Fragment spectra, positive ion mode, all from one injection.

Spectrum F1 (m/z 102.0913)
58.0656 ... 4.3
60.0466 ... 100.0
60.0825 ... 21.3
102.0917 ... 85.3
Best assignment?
Ion formula probably C5H12NO+. It comes off at 60 s.

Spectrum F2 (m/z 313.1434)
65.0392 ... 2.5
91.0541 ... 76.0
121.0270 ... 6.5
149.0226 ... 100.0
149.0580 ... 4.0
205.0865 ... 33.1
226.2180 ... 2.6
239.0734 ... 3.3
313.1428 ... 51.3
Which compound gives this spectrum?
[M+H]+ of C19H20O4; probably Benzyl butyl phthalate, CCCCOC(=O)c1ccccc1C(=O)OCc1ccccc1 or a near isomer. Likely class: Benzene and substituted derivatives. It comes off at 56 s.
Possible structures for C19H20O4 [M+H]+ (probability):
Benzyl butyl phthalate, CCCCOC(=O)c1ccccc1C(=O)OCc1ccccc1: 0.72
something else: 0.28
Peak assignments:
313.1428 C19H21O4+ precursor
205.0865 C12H13O3+
149.0226 C8H5O3+
91.0541 C7H7+

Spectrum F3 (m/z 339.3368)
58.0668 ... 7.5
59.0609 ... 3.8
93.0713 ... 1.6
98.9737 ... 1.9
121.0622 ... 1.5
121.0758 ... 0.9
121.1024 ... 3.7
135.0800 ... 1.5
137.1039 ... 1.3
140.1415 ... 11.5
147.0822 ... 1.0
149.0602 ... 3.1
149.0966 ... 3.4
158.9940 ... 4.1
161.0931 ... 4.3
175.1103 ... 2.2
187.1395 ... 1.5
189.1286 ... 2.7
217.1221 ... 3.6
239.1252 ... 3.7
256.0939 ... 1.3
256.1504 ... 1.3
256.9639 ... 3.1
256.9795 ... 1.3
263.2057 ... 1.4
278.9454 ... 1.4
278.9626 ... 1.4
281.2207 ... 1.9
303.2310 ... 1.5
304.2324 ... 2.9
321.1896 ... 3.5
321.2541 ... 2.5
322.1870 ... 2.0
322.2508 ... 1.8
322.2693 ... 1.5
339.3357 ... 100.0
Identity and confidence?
By mass alone: 121.0758 C7H9N2+, 59.0609 C2H7N2+. No confident formula. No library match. It comes off at 56 s.

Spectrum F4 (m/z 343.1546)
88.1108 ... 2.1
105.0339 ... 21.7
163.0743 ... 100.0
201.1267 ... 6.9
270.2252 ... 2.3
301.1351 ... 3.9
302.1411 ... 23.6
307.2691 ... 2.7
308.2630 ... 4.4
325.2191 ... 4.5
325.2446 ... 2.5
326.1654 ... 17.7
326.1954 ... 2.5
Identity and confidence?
Tentatively Di(propylene glycol) dibenzoate, CC(COCC(C)OC(=O)c1ccccc1)OC(=O)c1ccccc1 or a related isomer (C20H22O5, [M+H]+). A better scan would help confirm this. It comes off at 56 s.
Possible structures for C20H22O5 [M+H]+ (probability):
Di(propylene glycol) dibenzoate, CC(COCC(C)OC(=O)c1ccccc1)OC(=O)c1ccccc1: 0.38
2-(2-benzoyloxypropoxy)propyl benzoate, CC(COC(=O)c1ccccc1)OCC(C)OC(=O)c1ccccc1: 0.05
3-(3-benzoyloxypropoxy)propyl benzoate, O=C(OCCCOCCCOC(=O)c1ccccc1)c1ccccc1: 0.04
something else: 0.53
Peak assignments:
201.1267 C14H17O+
163.0743 C10H11O2+
105.0339 C7H5O+

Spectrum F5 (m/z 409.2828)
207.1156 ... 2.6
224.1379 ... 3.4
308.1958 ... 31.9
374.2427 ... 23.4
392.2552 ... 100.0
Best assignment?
Ion formula probably C21H37N4O4+. It comes off at 52 s.
Possible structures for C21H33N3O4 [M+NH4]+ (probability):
CC(C)(C)C(=O)Nc1cc(NC(=O)C(C)(C)C)c(O)c(NC(=O)C(C)(C)C)c1 (in silico): 0.17
something else: 0.83
Peak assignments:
392.2552 C21H34N3O4+
374.2427 C21H32N3O3+
308.1958 C16H26N3O3+

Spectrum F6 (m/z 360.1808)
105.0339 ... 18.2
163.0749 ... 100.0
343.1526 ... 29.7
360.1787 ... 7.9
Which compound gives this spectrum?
Tentatively Di(propylene glycol) dibenzoate, CC(COCC(C)OC(=O)c1ccccc1)OC(=O)c1ccccc1 or a related isomer (C20H22O5, [M+NH4]+). It comes off at 57 s.
Possible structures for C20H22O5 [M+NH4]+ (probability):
Di(propylene glycol) dibenzoate, CC(COCC(C)OC(=O)c1ccccc1)OC(=O)c1ccccc1: 0.40
3-(3-benzoyloxypropoxy)propyl benzoate, O=C(OCCCOCCCOC(=O)c1ccccc1)c1ccccc1: 0.08
2-(2-benzoyloxypropoxy)propyl benzoate, CC(COC(=O)c1ccccc1)OCC(C)OC(=O)c1ccccc1: 0.04
2-(1-benzoyloxypropan-2-yloxy)propyl benzoate, CC(COC(=O)c1ccccc1)OC(C)COC(=O)c1ccccc1: 0.03
something else: 0.45
Peak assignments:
360.1787 C20H26NO5+ precursor
343.1526 C20H23O5+
163.0749 C10H11O2+
105.0339 C7H5O+

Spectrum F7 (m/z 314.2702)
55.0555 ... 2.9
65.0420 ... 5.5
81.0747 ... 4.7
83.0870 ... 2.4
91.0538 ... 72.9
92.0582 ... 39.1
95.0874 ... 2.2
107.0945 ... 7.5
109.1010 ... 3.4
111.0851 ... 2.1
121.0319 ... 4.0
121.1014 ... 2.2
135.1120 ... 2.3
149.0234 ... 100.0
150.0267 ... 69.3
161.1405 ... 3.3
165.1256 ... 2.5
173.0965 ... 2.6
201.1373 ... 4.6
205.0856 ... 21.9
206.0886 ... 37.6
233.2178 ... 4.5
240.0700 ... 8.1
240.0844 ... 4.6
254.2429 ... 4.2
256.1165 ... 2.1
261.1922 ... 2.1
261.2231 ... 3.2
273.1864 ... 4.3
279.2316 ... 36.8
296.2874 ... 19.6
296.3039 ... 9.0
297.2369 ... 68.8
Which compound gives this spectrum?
Ion formula probably C18H36NO3+. A better scan would help confirm this. It comes off at 59 s.

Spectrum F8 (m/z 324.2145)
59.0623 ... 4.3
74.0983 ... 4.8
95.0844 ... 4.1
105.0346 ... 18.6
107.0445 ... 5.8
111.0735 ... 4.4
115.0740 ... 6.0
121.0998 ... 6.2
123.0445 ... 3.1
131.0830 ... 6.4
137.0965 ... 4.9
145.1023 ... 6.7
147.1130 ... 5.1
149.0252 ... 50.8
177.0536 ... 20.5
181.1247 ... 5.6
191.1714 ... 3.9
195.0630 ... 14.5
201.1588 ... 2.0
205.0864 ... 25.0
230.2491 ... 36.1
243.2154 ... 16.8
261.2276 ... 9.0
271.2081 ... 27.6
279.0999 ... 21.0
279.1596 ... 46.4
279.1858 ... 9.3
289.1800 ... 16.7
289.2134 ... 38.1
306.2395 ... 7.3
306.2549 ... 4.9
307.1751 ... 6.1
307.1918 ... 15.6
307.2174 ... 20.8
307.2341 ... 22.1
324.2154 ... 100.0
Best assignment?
By mass alone: 123.0445 C7H7O2+. No confident formula. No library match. It comes off at 56 s.

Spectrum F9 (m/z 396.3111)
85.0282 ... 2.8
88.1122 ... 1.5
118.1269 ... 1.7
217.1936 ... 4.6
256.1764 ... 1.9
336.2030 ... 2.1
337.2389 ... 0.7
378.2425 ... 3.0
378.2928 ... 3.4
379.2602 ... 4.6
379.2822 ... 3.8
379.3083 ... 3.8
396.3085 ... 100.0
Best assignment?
Ion formula probably C23H42NO4+. It comes off at 59 s.

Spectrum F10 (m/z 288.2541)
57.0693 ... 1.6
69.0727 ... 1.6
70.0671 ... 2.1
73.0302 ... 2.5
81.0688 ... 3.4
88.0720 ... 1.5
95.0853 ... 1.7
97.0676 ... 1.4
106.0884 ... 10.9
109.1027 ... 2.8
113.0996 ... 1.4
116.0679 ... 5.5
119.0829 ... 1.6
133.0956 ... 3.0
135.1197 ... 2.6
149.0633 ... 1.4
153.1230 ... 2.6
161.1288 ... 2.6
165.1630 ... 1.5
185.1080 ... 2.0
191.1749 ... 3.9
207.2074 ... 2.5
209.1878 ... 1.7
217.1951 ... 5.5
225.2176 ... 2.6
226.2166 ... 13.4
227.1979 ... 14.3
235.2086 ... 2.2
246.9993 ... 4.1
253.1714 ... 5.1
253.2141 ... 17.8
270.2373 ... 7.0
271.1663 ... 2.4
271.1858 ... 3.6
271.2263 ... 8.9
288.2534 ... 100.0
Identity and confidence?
The ion is C16H34NO3+. It comes off at 56 s.

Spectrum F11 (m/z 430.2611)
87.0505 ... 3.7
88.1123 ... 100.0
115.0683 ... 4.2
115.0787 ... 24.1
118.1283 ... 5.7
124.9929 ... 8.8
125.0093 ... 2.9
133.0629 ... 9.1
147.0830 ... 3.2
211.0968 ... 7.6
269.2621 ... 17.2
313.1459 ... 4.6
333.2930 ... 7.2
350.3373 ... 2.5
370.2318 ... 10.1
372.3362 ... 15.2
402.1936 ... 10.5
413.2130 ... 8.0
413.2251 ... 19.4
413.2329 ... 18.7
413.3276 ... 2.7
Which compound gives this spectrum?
Neutral losses: NH3 to 413.2329. By mass alone: 88.1123 C5H14N+. No confident formula. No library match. It comes off at 57 s.

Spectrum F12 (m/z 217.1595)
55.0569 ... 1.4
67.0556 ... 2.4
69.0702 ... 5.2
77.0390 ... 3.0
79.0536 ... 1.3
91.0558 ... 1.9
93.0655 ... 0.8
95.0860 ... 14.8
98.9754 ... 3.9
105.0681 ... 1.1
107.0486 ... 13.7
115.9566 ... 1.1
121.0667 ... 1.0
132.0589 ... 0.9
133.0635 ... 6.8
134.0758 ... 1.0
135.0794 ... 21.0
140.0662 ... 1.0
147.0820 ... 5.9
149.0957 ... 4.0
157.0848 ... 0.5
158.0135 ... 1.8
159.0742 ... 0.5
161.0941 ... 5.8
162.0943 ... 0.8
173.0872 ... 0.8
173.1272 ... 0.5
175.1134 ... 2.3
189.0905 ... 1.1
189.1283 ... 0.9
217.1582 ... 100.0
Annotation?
Neutral losses: C5H8 to 149.0957. Candidate ion formulas, none certain: C15H21O+ 0.88. Assuming C15H21O+: fragments: 149.0957 C10H13O+, 135.0794 C9H11O+, 107.0486 C7H7O+, 95.0860 C7H11+, 79.0536 C6H7+, 77.0390 C6H5+, 69.0702 C5H9+. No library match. It comes off at 58 s.

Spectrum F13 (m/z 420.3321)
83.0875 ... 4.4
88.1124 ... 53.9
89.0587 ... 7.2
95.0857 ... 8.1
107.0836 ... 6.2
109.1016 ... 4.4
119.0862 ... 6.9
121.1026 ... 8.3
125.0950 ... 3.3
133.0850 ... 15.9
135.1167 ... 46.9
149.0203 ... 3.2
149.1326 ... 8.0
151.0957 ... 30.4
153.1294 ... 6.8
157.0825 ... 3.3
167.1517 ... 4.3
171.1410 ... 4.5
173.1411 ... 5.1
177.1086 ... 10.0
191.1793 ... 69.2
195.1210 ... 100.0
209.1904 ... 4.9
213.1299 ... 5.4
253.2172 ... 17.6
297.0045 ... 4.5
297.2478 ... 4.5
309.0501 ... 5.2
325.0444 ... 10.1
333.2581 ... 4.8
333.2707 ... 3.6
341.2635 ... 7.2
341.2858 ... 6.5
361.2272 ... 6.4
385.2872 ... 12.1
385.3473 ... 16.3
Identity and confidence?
Ion formula probably C22H46NO6+. It comes off at 55 s.
Peak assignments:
209.1904 C14H25O+
191.1793 C14H23+
151.0957 C6H15O4+
149.1326 C11H17+
135.1167 C10H15+
119.0862 C9H11+
109.1016 C8H13+
95.0857 C7H11+

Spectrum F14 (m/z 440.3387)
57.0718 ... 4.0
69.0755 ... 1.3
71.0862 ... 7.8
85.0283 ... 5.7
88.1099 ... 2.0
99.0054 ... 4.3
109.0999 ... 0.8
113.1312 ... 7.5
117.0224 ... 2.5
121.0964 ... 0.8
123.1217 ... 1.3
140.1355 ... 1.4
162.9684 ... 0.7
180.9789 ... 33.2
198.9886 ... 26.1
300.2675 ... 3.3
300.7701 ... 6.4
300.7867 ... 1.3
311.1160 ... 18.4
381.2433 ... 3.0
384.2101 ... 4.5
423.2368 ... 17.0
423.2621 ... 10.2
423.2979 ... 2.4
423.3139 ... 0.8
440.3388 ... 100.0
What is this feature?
By mass alone: 85.0283 C4H5O2+, 71.0862 C5H11+. No confident formula. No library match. It comes off at 59 s.

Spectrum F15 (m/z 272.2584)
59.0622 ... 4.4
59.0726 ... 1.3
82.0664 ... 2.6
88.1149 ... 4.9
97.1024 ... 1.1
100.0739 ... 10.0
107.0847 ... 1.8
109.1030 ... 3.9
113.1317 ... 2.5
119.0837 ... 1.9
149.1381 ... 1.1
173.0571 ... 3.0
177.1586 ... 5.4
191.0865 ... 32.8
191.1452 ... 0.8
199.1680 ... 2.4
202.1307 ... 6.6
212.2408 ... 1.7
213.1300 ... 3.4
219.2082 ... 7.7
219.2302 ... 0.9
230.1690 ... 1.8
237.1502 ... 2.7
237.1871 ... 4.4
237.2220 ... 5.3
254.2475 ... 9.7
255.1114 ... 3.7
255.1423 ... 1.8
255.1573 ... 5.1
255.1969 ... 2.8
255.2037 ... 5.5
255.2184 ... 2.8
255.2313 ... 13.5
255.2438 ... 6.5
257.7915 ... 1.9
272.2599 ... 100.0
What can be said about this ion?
The ion is C16H34NO2+. It comes off at 61 s.

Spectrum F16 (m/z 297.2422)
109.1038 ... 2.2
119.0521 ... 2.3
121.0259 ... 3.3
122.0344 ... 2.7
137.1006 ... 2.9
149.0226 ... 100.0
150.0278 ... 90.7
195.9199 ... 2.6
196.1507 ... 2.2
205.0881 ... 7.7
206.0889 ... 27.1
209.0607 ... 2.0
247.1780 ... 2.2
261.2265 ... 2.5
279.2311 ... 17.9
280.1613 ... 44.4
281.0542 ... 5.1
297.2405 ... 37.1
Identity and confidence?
Ion formula probably C18H33O3+. This spectrum alone may not be enough to confirm it. It comes off at 54 s.

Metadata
Species: Mus musculus
Treatment: control diet
Material: dorsal root ganglia
Strain: C57BL/6
Time: 16 weeks of age
Title: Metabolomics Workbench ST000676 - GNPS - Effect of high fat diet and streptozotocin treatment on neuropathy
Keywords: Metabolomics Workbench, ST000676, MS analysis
